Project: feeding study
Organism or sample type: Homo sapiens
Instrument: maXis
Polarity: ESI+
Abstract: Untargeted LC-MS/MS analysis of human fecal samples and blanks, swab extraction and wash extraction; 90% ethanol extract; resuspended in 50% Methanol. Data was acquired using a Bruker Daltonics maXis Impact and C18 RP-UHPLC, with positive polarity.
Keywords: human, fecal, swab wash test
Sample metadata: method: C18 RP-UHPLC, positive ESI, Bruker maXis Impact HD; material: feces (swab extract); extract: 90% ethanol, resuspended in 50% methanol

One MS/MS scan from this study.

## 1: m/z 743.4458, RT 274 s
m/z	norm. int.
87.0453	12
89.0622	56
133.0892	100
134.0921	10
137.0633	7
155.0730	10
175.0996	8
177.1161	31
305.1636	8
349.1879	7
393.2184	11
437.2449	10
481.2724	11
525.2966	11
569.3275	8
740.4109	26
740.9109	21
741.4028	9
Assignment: Small ions: 87.0453 C4H7O2+.
